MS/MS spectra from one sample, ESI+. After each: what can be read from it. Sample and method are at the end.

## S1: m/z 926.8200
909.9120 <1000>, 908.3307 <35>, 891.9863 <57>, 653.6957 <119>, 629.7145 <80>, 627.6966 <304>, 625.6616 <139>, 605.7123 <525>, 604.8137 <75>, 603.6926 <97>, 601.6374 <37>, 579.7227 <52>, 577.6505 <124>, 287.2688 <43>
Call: Ion formula C59H108NO6+; adduct and structure open. A better scan would help confirm this. Eluted at 75.7 min.

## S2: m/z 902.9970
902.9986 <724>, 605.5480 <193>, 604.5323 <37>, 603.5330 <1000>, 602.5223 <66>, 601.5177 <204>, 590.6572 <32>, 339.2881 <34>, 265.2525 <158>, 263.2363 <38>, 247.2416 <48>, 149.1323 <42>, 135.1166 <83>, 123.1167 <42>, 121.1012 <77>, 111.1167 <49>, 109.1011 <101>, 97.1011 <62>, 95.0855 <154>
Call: Low-mass fragments fit 135.1166 C10H15+, 121.1012 C9H13+, 109.1011 C8H13+, 97.1011 C7H13+, 95.0855 C7H11+. No confident formula. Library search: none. Eluted at 75.4 min.

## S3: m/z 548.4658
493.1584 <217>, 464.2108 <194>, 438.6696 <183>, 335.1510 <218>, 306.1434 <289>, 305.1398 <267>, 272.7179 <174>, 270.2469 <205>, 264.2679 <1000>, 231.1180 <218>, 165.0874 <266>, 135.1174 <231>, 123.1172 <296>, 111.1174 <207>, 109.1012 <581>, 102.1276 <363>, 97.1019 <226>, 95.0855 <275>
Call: Tentative composition C34H62NO4+. (p = 0.60). Eluted at 74.8 min.
Fragment ions: 95.0855 = C7H11+; 97.1019 = C7H13+; 102.1276 = C6H16N+; 109.1012 = C8H13+; 111.1174 = C8H15+; 123.1172 = C9H15+; 135.1174 = C10H15+; 264.2679 = C18H34N+

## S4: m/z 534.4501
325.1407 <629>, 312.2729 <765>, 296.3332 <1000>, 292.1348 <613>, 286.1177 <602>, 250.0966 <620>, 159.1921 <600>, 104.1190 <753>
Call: Tentative composition C33H60NO4+. A better scan would help confirm this. Eluted at 75.6 min.

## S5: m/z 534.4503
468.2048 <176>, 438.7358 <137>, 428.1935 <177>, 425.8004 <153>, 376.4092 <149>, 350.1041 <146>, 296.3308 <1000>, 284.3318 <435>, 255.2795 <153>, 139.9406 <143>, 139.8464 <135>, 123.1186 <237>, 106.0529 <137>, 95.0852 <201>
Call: Tentative composition C33H60NO4+. Eluted at 74.5 min.

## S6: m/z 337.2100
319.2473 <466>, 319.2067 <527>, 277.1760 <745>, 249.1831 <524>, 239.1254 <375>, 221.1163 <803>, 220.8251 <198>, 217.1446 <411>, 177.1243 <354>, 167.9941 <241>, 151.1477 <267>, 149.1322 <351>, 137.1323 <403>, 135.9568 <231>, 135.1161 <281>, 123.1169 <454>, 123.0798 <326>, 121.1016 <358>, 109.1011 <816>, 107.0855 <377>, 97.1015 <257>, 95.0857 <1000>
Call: Low-mass fragments fit 151.1477 C11H19+, 149.1322 C11H17+, 137.1323 C10H17+, 123.1169 C9H15+, 121.1016 C9H13+, 109.1011 C8H13+, 107.0855 C8H11+, 97.1015 C7H13+, 95.0857 C7H11+. No confident formula. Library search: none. Eluted at 75.4 min.

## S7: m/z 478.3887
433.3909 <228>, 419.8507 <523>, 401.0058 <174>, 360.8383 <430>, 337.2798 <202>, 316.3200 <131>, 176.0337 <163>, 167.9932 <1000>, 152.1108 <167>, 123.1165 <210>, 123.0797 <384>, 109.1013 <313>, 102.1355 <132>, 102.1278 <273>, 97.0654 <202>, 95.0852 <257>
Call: Low-mass fragments fit 123.1165 C9H15+, 109.1013 C8H13+, 102.1278 C6H16N+, 97.0654 C6H9O+, 95.0852 C7H11+. No confident formula. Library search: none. Eluted at 74.6 min.

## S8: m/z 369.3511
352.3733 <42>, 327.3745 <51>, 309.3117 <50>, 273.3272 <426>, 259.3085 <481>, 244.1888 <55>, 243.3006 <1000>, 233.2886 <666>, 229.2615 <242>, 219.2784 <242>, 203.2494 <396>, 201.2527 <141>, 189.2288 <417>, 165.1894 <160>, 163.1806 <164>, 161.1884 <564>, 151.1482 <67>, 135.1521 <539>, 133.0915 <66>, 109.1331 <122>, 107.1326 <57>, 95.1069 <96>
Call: Ion formula C27H45+; adduct and structure open. A better scan would help confirm this. Some main peaks are unassigned, so the spectrum may be mixed. Eluted at 75.8 min.

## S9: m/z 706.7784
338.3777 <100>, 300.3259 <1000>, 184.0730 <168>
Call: Tentative formulas, best first: C48H100NO+, score 0.56. Assuming C48H100NO+: assigned ions: 338.3777 C23H48N+, 300.3259 C19H42NO+. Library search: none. Eluted at 75.6 min.

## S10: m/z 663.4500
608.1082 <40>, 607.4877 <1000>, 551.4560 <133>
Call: Ion formula C42H64O4P+; adduct and structure open. A better scan would help confirm this. Some main peaks are unassigned, so the spectrum may be mixed. Eluted at 76.0 min.

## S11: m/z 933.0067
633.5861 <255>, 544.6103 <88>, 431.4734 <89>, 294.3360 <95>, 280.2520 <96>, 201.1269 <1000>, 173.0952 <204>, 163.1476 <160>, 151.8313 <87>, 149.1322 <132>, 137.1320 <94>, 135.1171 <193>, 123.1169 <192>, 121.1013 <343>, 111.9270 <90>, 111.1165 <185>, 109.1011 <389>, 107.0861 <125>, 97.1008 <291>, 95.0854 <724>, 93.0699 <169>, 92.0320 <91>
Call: Low-mass fragments fit 163.1476 C12H19+, 149.1322 C11H17+, 137.1320 C10H17+, 135.1171 C10H15+, 123.1169 C9H15+, 121.1013 C9H13+, 111.1165 C8H15+, 109.1011 C8H13+, 107.0861 C8H11+, 97.1008 C7H13+, 95.0854 C7H11+, 93.0699 C7H9+. No confident formula. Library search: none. Eluted at 74.4 min.

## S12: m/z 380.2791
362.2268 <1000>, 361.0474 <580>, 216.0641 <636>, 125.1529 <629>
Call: Tentative composition C22H38NO4+. Eluted at 74.8 min.

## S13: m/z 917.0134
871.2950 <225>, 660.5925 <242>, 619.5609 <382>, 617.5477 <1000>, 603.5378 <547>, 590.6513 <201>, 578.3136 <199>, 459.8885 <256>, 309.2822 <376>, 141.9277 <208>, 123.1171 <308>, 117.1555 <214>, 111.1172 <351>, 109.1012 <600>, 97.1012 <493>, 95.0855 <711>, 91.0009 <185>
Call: Low-mass fragments fit 123.1171 C9H15+, 111.1172 C8H15+, 109.1012 C8H13+, 97.1012 C7H13+, 95.0855 C7H11+. No confident formula. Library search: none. Eluted at 75.2 min.

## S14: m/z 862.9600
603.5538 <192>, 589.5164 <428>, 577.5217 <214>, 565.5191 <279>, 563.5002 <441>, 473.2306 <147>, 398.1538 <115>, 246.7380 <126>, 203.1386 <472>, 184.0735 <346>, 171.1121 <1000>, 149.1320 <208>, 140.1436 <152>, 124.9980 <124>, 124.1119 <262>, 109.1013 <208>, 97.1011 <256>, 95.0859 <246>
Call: Low-mass fragments fit 149.1320 C11H17+, 140.1436 C9H18N+, 124.1119 C8H14N+, 109.1013 C8H13+, 97.1011 C7H13+, 95.0859 C7H11+. No confident formula. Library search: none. Eluted at 74.4 min.

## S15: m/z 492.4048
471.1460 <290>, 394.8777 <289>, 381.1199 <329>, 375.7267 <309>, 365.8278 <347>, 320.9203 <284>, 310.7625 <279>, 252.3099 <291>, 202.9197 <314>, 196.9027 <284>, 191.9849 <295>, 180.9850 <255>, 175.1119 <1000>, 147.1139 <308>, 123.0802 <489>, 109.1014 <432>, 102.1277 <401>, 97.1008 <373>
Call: Tentative composition C30H54NO4+. A better scan would help confirm this. Eluted at 75.4 min.

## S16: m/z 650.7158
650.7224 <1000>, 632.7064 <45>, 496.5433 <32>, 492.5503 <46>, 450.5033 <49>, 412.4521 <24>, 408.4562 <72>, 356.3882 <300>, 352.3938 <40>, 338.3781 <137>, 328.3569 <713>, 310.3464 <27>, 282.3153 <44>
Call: Tentative composition C44H92NO+. (p = 0.68). Eluted at 74.8 min.
Fragment ions: 282.3153 = C19H40N+; 328.3569 = C21H46NO+; 338.3781 = C23H48N+; 352.3938 = C24H50N+; 356.3882 = C23H50NO+; 408.4562 = C28H58N+; 450.5033 = C31H64N+; 492.5503 = C34H70N+ (C10H22O lost); 496.5433 = C33H70NO+ (C11H22 lost); 632.7064 = C44H90N+ (H2O lost); 650.7224 = precursor

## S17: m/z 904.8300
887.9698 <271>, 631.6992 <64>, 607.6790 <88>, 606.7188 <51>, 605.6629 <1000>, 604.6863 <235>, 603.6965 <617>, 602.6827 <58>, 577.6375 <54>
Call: Ion formula C57H110NO6+; adduct and structure open. (p = 0.97). Eluted at 76.1 min.
Fragment ions: 605.6629 = C42H85O+; 607.6790 = C42H87O+

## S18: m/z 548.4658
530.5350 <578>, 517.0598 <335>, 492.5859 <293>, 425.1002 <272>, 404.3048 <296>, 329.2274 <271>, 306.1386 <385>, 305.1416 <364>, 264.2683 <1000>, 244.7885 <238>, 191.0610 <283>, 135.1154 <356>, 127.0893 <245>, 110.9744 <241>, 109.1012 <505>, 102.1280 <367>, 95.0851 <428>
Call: Tentative composition C34H62NO4+. Eluted at 75.9 min.

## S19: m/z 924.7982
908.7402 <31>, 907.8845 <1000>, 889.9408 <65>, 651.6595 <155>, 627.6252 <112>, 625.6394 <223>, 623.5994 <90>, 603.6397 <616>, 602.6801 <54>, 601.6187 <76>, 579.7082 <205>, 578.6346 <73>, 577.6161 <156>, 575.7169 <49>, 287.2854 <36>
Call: Tentative composition C59H106NO6+. Class: Glycerolipids. (p = 0.81). Eluted at 76.0 min.
Fragment ions: 603.6397 = C42H83O+; 623.5994 = C40H79O4+; 627.6252 = C40H83O4+; 651.6595 = C43H87O3+

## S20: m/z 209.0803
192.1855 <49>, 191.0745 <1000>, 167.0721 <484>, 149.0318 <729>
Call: Ion C11H13O4+, likely [M+H]+ of C11H12O4; structure open. Some main peaks are unassigned, so the spectrum may be mixed. Eluted at 74.8 min.

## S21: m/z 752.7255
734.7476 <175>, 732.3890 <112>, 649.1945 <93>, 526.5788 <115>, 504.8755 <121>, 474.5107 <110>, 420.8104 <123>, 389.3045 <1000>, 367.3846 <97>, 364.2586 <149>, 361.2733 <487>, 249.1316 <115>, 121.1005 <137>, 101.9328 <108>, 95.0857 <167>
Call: Tentative composition C51H94NO2+. Eluted at 75.6 min.

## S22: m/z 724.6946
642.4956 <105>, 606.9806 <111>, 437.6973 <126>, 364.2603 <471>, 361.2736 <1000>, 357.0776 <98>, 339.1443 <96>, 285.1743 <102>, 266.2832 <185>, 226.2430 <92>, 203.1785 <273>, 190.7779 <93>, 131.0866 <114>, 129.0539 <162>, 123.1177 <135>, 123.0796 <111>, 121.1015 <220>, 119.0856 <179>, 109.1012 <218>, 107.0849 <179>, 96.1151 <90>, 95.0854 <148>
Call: Tentative composition C49H90NO2+. Eluted at 75.0 min.

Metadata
Species: Mus musculus; MERS coronavirus
Acquired on: LTQ Orbitrap Velos
Study design: Lipidomics of lungs from hDPP4 transgenic mice infected with mouse-adapted icMERS-CoV at two doses, compared with mock-infected controls, sampled on days 2, 4 and 7. The study is part of a multi-omics compendium of host responses to viral infection.
Preparation in this study: MPLEx chloroform/methanol extraction of lung homogenate; lipid (organic) phase analysed by LC-MS/MS on an LTQ Orbitrap Velos, positive mode, HSS T3 column.
Strain: C57BL/6J-hDPP4
Material: lung
Method: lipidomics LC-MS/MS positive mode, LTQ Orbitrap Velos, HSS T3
Time: day 4
Dose: 5x10^6 pfu
Treatment: icMERS-CoV MA1 infection, 5x10^6 pfu
Title: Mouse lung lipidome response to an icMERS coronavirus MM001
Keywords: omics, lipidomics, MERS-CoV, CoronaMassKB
